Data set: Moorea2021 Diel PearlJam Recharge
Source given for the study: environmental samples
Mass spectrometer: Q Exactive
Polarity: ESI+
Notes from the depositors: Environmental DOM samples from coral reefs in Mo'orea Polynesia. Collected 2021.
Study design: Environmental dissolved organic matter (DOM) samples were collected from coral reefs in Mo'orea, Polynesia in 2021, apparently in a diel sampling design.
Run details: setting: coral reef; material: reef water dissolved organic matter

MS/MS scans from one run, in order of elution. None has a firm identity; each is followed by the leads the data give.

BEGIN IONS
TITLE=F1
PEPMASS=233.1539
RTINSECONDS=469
81.0701 452 C6H9+
105.0700 321 C8H9+
107.0857 250 C8H11+
109.0650 288 C7H9O+
119.0857 203 C9H11+
123.0806 770 C8H11O+
127.0755 417 C7H11O2+
131.0858 231 C10H11+
133.1013 262 C10H13+
145.1013 476 C11H13+
151.1120 340 C10H15O+
157.1015 257 C12H13+
159.1171 237 C12H15+
173.0963 548 C12H13O+
173.1328 480 C13H17+
175.1120 702 C12H15O+
187.1120 294 C13H15O+
191.1432 715 C13H19O+
197.1327 372 C15H17+
215.1074 999
215.1431 935 C15H19O+
233.1538 759 C15H21O2+ (precursor)
END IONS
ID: Ion formula C15H21O2+; adduct and structure open.

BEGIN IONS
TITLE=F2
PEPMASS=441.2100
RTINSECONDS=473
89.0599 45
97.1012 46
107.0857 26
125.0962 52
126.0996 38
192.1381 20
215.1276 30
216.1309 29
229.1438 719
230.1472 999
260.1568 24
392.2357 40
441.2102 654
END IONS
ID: Ion formula C20H34NaO9+; adduct and structure open. Another ion of the same compound would help confirm this.

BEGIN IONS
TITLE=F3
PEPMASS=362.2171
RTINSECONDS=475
83.0491 88 C5H7O+
85.0650 81 C5H9O+
93.0700 133 C7H9+
97.0648 84 C6H9O+
105.0698 56 C8H9+
107.0856 91 C8H11+
109.0651 160 C7H9O+
109.1013 54 C8H13+
117.0547 446 C5H9O3+
123.1168 109 C9H15+
127.0755 197 C7H11O2+
127.1118 999 C8H15O+
133.1011 194 C10H13+
145.0495 634 C6H9O4+
157.0866 59 C8H13O3+
167.1070 92 C10H15O2+
169.0862 161 C9H13O3+
175.1227 182
176.1266 183
192.1386 79 C12H18NO+
269.1384 358 C14H21O5+
345.1687 65
END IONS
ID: Best ion formula, uncertain: C17H32NO7+. The call may need more than this one scan.

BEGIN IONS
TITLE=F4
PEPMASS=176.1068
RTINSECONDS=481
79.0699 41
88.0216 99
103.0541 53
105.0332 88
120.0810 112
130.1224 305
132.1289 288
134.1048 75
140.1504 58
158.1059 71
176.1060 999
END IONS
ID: Low-mass fragments fit 120.0810 C8H10N+, 105.0332 C7H5O+, 103.0541 C8H7+. Possible markers: 120.0810 (phenylalanine immonium), 105.0332 (benzoyl). No formula scored well. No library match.

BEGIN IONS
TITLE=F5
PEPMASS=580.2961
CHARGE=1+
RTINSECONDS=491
83.0495 39
89.0599 27
95.0855 24
101.0598 65 C5H9O2+
109.0648 23
111.0442 166 C6H7O2+
121.0647 32
127.0756 28
129.0548 108 C6H9O3+
147.0657 35
155.0704 393 C8H11O3+
173.0811 999 C8H13O4+
183.1017 27
192.1381 40
201.1120 88 C10H17O4+
217.1071 246 C10H17O5+
227.1265 42
245.1380 81 C12H21O5+
345.1547 167 C16H25O8+
373.1860 206 C18H29O8+
417.2115 79 C20H33O9+
545.2611 182 C26H41O12+
END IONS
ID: C26H46NO13+; most likely C26H42O13 as [M+NH4]+. No structure assigned.

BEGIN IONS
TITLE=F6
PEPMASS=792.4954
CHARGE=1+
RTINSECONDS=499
87.0443 30
89.0599 199 C4H9O2+
97.1014 46 C7H13+
107.0857 31
125.0962 95 C8H13O+
133.0860 125 C6H13O3+
135.0808 21
155.0707 35
177.1129 21
215.1285 37
229.1438 999 C12H21O4+
END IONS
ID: C36H74NO17+; most likely C36H70O17 as [M+NH4]+. No structure assigned.
Possible structures for C36H70O17 [M+NH4]+ (probability): 0.13 COC(=O)CCCCCCCC(=O)OCCOCCOCCOCCOCCOCCOCCOCCOCCOCCOCCOCCOCCO (in silico); 0.03 O=C(O)CCCCCCCCC(=O)OCCOCCOCCOCCOCCOCCOCCOCCOCCOCCOCCOCCOCCO (in silico); 0.84 none of these

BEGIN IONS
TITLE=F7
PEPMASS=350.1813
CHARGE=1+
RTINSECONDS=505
81.0702 132 C6H9+
83.0494 411 C5H7O+
85.0286 113 C4H5O2+
87.0442 108 C4H7O2+
95.0857 135 C7H11+
99.0442 999 C5H7O2+
101.0598 339 C5H9O2+
107.0857 127 C8H11+
117.0547 916 C5H9O3+
119.0857 121 C9H11+
120.0810 224
129.0549 134 C6H9O3+
143.0683 154
147.0651 164 C6H11O4+
237.0504 141
238.0536 128
257.1752 405 C14H25O4+
287.1642 164
315.1591 229
315.1960 163
333.1697 293
333.2066 120
END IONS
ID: Best ion formula, uncertain: C15H28NO8+.

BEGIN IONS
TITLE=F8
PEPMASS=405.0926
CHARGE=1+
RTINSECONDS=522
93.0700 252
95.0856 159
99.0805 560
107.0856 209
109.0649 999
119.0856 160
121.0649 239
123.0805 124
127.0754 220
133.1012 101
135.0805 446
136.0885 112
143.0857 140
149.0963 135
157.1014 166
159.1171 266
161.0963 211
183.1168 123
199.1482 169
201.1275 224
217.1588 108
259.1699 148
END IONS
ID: Low-mass fragments fit 159.1171 C12H15+, 157.1014 C12H13+, 149.0963 C10H13O+, 143.0857 C11H11+, 135.0805 C9H11O+, 133.1012 C10H13+, 127.0754 C7H11O2+, 123.0805 C8H11O+, 121.0649 C8H9O+, 119.0856 C9H11+, 109.0649 C7H9O+, 107.0856 C8H11+, 99.0805 C6H11O+, 95.0856 C7H11+, 93.0700 C7H9+. Tentative formulas, best first: C18H17N2O9+, score 0.17; C15H23ClNaO9+, score 0.16. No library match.

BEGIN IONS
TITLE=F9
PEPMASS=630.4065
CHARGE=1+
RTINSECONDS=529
81.0701 32
89.0598 187 C4H9O2+
93.0699 32
95.0492 29
95.0857 31
97.0649 25
99.0442 21
107.0857 30
109.1013 20
111.0805 35
121.1013 63 C9H13+
133.0861 121 C6H13O3+
139.1119 59 C9H15O+
149.0962 28
177.1126 22
225.1853 365 C14H25O2+
229.1437 38
243.1594 999 C13H23O4+
243.1944 51
END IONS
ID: C29H60NO13+; most likely C29H56O13 as [M+NH4]+. No structure assigned.

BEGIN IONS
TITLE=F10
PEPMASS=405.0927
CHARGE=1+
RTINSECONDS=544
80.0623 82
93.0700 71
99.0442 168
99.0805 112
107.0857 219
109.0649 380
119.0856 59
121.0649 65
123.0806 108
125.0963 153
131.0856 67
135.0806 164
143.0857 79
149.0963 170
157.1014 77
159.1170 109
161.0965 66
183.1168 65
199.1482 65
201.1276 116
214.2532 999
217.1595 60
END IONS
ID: Low-mass fragments fit 159.1170 C12H15+, 157.1014 C12H13+, 149.0963 C10H13O+, 143.0857 C11H11+, 135.0806 C9H11O+, 131.0856 C10H11+, 125.0963 C8H13O+, 123.0806 C8H11O+, 121.0649 C8H9O+, 119.0856 C9H11+, 109.0649 C7H9O+, 107.0857 C8H11+, 99.0805 C6H11O+, 99.0442 C5H7O2+, 93.0700 C7H9+. No formula scored well. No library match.

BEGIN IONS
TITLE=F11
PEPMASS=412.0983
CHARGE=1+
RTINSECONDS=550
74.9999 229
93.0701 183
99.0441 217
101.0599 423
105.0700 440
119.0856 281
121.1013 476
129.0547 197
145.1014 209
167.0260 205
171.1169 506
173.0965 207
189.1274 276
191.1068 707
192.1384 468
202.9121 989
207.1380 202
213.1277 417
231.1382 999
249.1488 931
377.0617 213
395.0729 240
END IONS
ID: Mass differences fit NH3 to 395.0729, H2O + NH3 to 377.0617. Low-mass fragments fit 171.1169 C13H15+, 145.1014 C11H13+, 129.0547 C6H9O3+, 121.1013 C9H13+, 119.0856 C9H11+, 105.0700 C8H9+, 101.0599 C5H9O2+, 99.0441 C5H7O2+, 93.0701 C7H9+. No formula scored well. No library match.

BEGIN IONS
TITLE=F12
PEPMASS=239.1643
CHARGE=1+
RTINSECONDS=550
89.0598 247
95.0492 111 C6H7O+
95.0856 119 C7H11+
101.0598 206 C5H9O2+
105.0336 959 C7H5O+
105.0700 999 C8H9+
109.1012 110 C8H13+
119.0856 110 C9H11+
121.1012 113 C9H13+
123.0806 154 C8H11O+
135.1016 487 C6H15O3+
137.0962 135 C9H13O+
139.0754 215 C8H11O2+
161.0599 431
161.1328 111 C12H17+
163.0755 803
179.1433 116 C12H19O+
193.1588 97 C13H21O+
207.1382 108 C13H19O2+
221.0964 961
221.1536 245 C14H21O2+
239.1643 314 C14H23O3+ (precursor)
END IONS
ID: C14H23O3+; most likely C14H22O3 as [M+H]+. No structure assigned.

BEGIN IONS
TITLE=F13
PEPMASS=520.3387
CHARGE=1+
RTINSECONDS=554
86.0966 999 C5H12N+
121.1013 29
132.1020 76 C6H14NO2+
133.1011 30
145.1012 42 C11H13+
147.1169 29
159.1170 83 C12H15+
173.1322 32
187.1119 101 C13H15O+
189.1236 116 C8H17N2O3+
201.1639 152 C15H21+
215.1798 66 C16H23+
220.1696 43 C14H22NO+
230.1541 98 C15H20NO+
243.1747 176 C17H23O+
261.1853 51 C17H25O2+
286.2168 299 C19H28NO+
304.2273 106 C19H30NO2+
314.2116 148 C20H28NO2+
332.2222 229 C20H30NO3+
427.2962 52 C26H39N2O3+
445.3069 132 C26H41N2O4+
END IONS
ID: C28H46N3O6+; most likely C28H45N3O6 as [M+H]+. No structure assigned.

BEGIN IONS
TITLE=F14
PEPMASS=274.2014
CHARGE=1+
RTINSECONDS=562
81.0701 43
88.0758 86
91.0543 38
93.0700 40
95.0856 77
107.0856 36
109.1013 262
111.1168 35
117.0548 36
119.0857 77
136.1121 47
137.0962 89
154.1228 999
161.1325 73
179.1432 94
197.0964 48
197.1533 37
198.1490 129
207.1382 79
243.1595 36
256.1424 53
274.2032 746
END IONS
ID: Tentative formulas, best first: C14H28NO4+, score 0.85. Under C14H28NO4+: main product ions: 207.1382 C13H19O2+, 198.1490 C11H20NO2+, 179.1432 C12H19O+, 161.1325 C12H17+, 154.1228 C9H16NO+, 137.0962 C9H13O+, 136.1121 C9H14N+, 119.0857 C9H11+, 109.1013 C8H13+, 95.0856 C7H11+, 93.0700 C7H9+, 88.0758 C4H10NO+, 81.0701 C6H9+. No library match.

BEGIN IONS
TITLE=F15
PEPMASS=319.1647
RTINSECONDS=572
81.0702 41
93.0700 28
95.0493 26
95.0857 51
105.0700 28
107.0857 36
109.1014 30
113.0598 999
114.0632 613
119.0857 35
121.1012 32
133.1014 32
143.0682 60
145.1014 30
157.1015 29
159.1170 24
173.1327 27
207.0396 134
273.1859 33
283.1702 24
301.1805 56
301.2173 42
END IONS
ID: Low-mass fragments fit 113.0598 C6H9O2+, 95.0857 C7H11+. No formula scored well. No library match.

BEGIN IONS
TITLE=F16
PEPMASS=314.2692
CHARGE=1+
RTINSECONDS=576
81.0701 645 C6H9+
93.0700 464 C7H9+
95.0856 649 C7H11+
107.0856 556 C8H11+
109.1013 660 C8H13+
119.0857 361 C9H11+
121.1013 421 C9H13+
123.1169 592 C9H15+
133.1013 453 C10H13+
135.1169 465 C10H15+
170.1176 312 C9H16NO2+
187.1328 455 C10H19O3+
219.1745 715 C15H23O+
247.1696 354
261.1848 391
261.2209 336 C18H29O+
265.1801 867
269.2672 469
279.1956 724
279.2318 999 C18H31O2+
296.2607 445
297.2059 446
END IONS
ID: Best ion formula, uncertain: C18H36NO3+.

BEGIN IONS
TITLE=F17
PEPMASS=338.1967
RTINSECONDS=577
81.0689 50
91.0531 75
93.0688 51
95.0844 81
99.0430 73
103.0379 57
103.0742 110
109.1013 153 C8H13+
119.0857 95 C9H11+
121.1013 73 C9H13+
127.0755 64 C7H11O2+
137.0962 89 C9H13O+
181.1224 102 C11H17O2+
191.1069 64 C12H15O2+
199.1330 999 C11H19O3+
213.1487 846 C12H21O3+
227.1276 74 C12H19O4+
243.1565 91
285.1855 90
302.2855 65
303.1983 146
321.2094 99
END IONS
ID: Best ion formula, uncertain: C18H28NO5+.

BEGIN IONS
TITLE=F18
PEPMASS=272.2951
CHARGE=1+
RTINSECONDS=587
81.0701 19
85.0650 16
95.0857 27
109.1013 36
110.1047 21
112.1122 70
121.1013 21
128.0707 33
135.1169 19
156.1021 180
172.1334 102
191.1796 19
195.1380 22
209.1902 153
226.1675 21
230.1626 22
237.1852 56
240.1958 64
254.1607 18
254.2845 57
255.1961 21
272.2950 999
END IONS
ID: Mass differences fit H2O to 254.2845. No formula scored well. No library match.

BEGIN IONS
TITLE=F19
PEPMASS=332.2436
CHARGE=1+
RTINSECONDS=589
81.0702 249 C6H9+
83.0858 201 C6H11+
93.0700 233 C7H9+
95.0856 571 C7H11+
97.0649 125 C6H9O+
107.0856 341 C8H11+
109.1013 346 C8H13+
119.0856 123 C9H11+
121.1013 399 C9H13+
123.1168 102 C9H15+
125.0962 139 C8H13O+
135.1169 999 C10H15+
143.1069 153 C8H15O2+
149.1327 177 C11H17+
153.1275 196 C10H17O+
157.1224 102 C9H17O2+
191.1795 312 C14H23+
239.1644 379 C14H23O3+
284.2950 105
297.1877 131
314.2220 105
315.1988 437
END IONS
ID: Best ion formula, uncertain: C17H34NO5+.

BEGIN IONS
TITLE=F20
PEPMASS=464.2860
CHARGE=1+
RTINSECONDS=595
83.0857 238 C6H11+
97.1013 195 C7H13+
107.0857 145 C8H11+
109.1013 420 C8H13+
111.0806 252 C7H11O+
125.0962 398 C8H13O+
135.0805 115 C9H11O+
139.0755 158 C8H11O2+
153.0912 118 C9H13O2+
155.1068 107 C9H15O2+
157.0863 192 C8H13O3+
173.1178 126 C9H17O3+
189.1123 383 C9H17O4+
203.1277 248 C10H19O4+
213.1121 235 C11H17O4+
227.1278 279 C12H19O4+
236.1623 108
245.1386 470 C12H21O5+
259.1543 552 C13H23O5+
336.2513 366
383.2436 780 C21H35O6+
429.2490 999 C22H37O8+
END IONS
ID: Best ion formula, uncertain: C22H42NO9+.

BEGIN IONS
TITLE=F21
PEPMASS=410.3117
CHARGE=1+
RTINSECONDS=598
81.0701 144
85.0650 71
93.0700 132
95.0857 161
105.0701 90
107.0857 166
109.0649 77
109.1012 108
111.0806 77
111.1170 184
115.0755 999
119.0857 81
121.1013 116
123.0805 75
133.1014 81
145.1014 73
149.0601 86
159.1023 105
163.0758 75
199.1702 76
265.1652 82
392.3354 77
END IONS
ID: Tentative formulas, best first: C20H44NO7+, score 0.57. If right, neutral C20H40O7, [M+NH4]+. Under C20H44NO7+: peaks explained: 265.1652 C12H25O6+, 199.1702 C12H23O2+, 163.0758 C10H11O2+, 159.1023 C8H15O3+, 149.0601 C9H9O2+, 145.1014 C11H13+, 133.1014 C10H13+, 123.0805 C8H11O+, 121.1013 C9H13+, 119.0857 C9H11+, 115.0755 C6H11O2+, 111.1170 C8H15+, 111.0806 C7H11O+, 109.1012 C8H13+, 109.0649 C7H9O+, 107.0857 C8H11+, 105.0701 C8H9+, 95.0857 C7H11+, 93.0700 C7H9+, 85.0650 C5H9O+, 81.0701 C6H9+. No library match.

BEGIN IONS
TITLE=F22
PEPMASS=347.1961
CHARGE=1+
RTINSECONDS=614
81.0701 730 C6H9+
83.0857 396 C6H11+
93.0701 611 C7H9+
95.0856 977 C7H11+
107.0856 742 C8H11+
109.1013 859 C8H13+
119.0857 569 C9H11+
121.1012 587 C9H13+
125.0961 397 C8H13O+
133.1014 540 C10H13+
145.1015 447 C11H13+
147.1170 511 C11H15+
157.1013 410 C12H13+
159.1171 529 C12H15+
171.0999 437
173.1325 446 C13H17+
235.0709 999 C7H17NaO5P+
269.1909 556
287.2018 453
315.1967 490
329.2115 858
330.2180 539
END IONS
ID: Best ion formula, uncertain: C15H33NaO5P+. Another ion of the same compound would help confirm this.
